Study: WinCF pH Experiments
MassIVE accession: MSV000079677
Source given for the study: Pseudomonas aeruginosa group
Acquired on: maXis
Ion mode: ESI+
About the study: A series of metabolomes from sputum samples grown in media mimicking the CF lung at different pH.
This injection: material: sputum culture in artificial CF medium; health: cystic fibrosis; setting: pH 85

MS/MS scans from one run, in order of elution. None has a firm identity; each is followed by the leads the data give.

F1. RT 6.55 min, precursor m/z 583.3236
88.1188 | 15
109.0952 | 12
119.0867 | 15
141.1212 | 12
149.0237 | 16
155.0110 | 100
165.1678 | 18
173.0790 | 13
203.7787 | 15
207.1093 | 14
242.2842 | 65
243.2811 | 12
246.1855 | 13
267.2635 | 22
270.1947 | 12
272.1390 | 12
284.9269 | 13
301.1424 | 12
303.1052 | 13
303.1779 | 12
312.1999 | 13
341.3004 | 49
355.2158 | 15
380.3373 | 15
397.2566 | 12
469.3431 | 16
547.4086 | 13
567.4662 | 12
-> Ion formula probably C27H52O11P+. This ion alone may not settle the call. Much of the strong signal is not assigned to this ion.

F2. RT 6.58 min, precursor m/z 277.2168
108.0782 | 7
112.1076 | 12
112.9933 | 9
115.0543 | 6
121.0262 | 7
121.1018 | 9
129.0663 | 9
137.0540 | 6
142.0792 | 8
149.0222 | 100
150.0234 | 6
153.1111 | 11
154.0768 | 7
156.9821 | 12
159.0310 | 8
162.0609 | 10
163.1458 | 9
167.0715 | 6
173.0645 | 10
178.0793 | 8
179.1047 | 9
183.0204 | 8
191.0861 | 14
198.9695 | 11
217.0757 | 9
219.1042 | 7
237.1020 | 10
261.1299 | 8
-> Ion formula probably C18H29O2+. A better scan would help confirm this. Much of the strong signal is not assigned to this ion.

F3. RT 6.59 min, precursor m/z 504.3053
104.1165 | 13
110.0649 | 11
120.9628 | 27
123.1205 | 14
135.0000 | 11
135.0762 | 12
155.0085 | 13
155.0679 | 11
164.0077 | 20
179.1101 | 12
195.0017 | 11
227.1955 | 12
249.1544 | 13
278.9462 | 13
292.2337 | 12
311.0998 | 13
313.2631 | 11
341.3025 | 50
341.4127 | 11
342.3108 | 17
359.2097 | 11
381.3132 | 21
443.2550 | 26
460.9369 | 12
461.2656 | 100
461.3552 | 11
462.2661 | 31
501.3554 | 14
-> Tentatively the lipid LPE 18:0 (C23H48NO7P, [M+Na]+).

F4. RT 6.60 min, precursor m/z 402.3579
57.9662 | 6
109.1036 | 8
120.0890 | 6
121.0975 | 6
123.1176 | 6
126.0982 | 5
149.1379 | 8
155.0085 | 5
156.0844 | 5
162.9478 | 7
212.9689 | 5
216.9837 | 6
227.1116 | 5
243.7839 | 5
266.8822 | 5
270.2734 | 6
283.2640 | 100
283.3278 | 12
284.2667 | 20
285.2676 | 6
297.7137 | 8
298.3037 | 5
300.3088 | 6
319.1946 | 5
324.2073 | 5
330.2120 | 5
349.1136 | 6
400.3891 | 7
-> Ion formula probably C23H48NO4+.
Peak assignments: 283.2640 C18H35O2+; 123.1176 C9H15+

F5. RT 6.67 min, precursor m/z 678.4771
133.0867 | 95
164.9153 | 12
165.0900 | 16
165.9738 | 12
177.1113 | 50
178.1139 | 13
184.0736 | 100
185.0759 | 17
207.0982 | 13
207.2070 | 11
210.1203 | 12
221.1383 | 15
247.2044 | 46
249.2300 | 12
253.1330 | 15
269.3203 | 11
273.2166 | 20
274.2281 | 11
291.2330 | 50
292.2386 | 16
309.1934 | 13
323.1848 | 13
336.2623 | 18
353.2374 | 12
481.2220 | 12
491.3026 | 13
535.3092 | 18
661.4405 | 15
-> Low-mass fragments fit 133.0867 C6H13O3+. Often a marker: 133.0867 (polyethylene glycol unit); isomers are possible.

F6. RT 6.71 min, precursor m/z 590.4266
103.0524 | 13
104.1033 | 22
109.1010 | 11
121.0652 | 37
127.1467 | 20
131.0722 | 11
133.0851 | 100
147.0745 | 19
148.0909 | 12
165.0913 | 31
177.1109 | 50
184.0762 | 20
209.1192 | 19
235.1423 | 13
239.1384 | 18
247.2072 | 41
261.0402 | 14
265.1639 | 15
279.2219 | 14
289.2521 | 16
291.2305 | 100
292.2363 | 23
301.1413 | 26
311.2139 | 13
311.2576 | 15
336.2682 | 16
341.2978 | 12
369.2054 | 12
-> Ion C31H60NO9+, likely [M+NH4]+ of C31H56O9; structure open. Likely class: Phenol ethers.
Peak assignments: 311.2576 C19H35O3+; 301.1413 C18H21O4+; 291.2305 C19H31O2+; 289.2521 C20H33O+; 265.1639 C12H25O6+; 209.1192 C15H15N+•; 184.0762 C12H10NO+; 165.0913 C10H13O2+; 121.0652 C8H9O+; 109.1010 C8H13+
Candidates for C31H56O9 [M+NH4]+, with the chance of each: CCCCCCCCCc1ccc(OCCOCCOCCOCCOCCOCCOCCOCCO)cc1 (0.45); CC(C)CCCCCCc1cccc(OCCOCCOCCOCCOCCOCCOCCOCCO)c1 (0.06); CCCCCCCCCc1ccccc1OCCOCCOCCOCCOCCOCCOCCOCCO (0.04); not listed (0.45)

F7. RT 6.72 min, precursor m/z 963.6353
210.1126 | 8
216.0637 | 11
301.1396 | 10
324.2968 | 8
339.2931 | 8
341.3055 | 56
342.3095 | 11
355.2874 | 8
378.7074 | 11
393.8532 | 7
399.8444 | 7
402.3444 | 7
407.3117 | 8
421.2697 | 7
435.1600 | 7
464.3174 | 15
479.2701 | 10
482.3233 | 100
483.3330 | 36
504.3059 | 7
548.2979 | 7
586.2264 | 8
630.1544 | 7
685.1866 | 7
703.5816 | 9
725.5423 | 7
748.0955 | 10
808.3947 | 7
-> Ion formula probably C46H97N2O14P2+. A better scan would help confirm this.
Peak assignments: 504.3059 C25H47NO7P+; 407.3117 C20H43N2O6+; 216.0637 C5H15NO6P+; 210.1126 C11H16NO3+

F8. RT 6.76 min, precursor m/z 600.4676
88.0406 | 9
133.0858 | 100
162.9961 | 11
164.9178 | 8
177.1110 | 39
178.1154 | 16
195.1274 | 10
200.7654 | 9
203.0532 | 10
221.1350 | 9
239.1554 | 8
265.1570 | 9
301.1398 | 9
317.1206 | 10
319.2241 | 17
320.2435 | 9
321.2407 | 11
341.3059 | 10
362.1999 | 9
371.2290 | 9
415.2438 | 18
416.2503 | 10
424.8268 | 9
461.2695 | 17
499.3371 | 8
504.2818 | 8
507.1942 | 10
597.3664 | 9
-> Tentatively Polidocanol, CCCCCCCCCCCCOCCOCCOCCOCCOCCOCCOCCOCCOCCO or a related isomer (C30H62O10, [M+NH4]+). Likely class: Organooxygen compounds.
Peak assignments: 416.2503 C17H38NO10+; 371.2290 C16H35O9+; 321.2407 C20H33O3+; 320.2435 C16H34NO5+; 265.1570 C19H21O+; 177.1110 C8H17O4+; 133.0858 C6H13O3+
Candidates for C30H62O10 [M+NH4]+, with the chance of each: Polidocanol, CCCCCCCCCCCCOCCOCCOCCOCCOCCOCCOCCOCCOCCO (0.56); CCCCCCCOCCOCCOCCOCCOCCOCCOCCOCCOCCOCCCCC (0.09); CCCCCCOCCOCCOCCOCCOCCOCCOCCOCCOCCOCCCCCC (0.07); CCCCCCCCCCCCC(O)COCCOCCOCCOCCOCCOCCOCCOCCO (0.06); CCCCCCCCOCCOCCOCCOCCOCCOCCOCCOCCOCCOCCCC (0.05); not listed (0.17)

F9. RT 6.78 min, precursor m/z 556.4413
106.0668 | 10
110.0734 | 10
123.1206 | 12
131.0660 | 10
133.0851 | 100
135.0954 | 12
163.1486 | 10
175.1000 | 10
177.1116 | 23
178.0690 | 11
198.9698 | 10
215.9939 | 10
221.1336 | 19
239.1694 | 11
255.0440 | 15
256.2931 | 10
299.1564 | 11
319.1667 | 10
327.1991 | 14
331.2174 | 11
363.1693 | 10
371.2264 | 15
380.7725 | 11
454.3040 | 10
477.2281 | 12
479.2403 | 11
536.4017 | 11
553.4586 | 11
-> Ion C28H62NO9+, likely [M+NH4]+ of C28H58O9; structure open. Likely class: Organooxygen compounds.
Peak assignments: 371.2264 C16H35O9+; 327.1991 C14H31O8+; 221.1336 C17H17+; 177.1116 C8H17O4+; 163.1486 C12H19+; 133.0851 C6H13O3+
Candidates for C28H58O9 [M+NH4]+, with the chance of each: Octaethylene glycol monododecyl ether, CCCCCCCCCCCCOCCOCCOCCOCCOCCOCCOCCOCCO (0.50); CCCCCCOCCOCCOCCOCCOCCOCCOCCOCCOCCCCCC (0.06); CCCCCCCCCCCCC(O)COCCOCCOCCOCCOCCOCCOCCO (0.06); not listed (0.38)

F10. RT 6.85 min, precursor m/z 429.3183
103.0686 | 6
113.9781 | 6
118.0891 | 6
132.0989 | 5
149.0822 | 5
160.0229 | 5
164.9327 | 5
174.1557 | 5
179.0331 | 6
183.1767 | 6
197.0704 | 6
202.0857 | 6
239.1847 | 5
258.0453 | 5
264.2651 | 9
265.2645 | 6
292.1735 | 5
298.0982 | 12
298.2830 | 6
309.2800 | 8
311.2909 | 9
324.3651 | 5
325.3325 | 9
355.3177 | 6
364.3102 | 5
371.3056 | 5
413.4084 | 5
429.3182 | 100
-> Ion formula probably C22H46NaO6+. This ion alone may not settle the call.

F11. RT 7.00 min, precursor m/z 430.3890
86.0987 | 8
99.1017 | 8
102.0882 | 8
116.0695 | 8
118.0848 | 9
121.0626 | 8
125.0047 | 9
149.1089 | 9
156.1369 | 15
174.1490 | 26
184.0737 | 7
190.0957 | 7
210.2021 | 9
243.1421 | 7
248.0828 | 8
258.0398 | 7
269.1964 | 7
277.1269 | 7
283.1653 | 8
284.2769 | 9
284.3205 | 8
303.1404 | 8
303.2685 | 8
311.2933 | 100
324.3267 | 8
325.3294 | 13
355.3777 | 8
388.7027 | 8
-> Ion formula probably C25H52NO4+.
Peak assignments: 324.3267 C21H42NO+; 311.2933 C20H39O2+; 174.1490 C9H20NO2+; 116.0695 C5H10NO2+

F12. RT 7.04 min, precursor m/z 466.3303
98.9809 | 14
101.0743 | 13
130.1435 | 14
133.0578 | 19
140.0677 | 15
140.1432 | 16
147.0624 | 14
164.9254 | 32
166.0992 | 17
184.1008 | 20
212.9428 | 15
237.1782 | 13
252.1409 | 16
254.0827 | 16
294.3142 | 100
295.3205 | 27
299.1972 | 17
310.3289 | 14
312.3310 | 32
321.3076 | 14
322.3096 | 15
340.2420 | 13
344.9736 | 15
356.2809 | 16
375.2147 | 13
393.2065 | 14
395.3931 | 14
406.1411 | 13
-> Ion formula probably C23H49NO6P+.

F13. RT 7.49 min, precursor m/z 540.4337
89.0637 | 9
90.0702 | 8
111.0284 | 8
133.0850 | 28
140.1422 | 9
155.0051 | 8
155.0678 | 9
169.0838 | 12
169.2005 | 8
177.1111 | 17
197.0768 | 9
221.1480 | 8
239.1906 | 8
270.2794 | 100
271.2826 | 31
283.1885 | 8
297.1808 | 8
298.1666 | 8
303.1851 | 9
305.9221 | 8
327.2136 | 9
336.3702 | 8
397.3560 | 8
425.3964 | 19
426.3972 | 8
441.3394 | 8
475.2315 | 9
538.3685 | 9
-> Low-mass fragments fit 140.1422 C9H18N+.

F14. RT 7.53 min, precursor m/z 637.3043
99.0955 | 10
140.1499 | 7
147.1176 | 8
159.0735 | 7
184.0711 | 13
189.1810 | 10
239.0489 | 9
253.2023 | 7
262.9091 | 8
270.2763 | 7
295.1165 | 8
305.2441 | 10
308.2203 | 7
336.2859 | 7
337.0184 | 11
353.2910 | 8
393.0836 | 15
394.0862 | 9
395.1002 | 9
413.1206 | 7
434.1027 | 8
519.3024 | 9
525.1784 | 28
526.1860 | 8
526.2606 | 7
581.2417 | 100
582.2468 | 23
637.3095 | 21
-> Losses from the precursor: C4H8 to 581.2417. Low-mass fragments fit 147.1176 C11H15+. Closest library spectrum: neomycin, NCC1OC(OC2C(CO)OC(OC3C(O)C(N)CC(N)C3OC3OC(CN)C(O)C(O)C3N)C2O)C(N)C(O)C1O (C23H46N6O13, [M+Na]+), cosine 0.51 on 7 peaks; too weak to name it.

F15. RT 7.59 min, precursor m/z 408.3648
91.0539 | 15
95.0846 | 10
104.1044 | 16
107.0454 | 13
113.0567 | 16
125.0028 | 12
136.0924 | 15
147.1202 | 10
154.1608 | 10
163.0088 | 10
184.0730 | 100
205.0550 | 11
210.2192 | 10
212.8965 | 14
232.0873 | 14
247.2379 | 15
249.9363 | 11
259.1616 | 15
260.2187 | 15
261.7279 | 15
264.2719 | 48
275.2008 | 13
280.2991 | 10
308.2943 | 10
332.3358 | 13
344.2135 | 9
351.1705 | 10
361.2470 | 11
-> Low-mass fragments fit 91.0539 C7H7+.
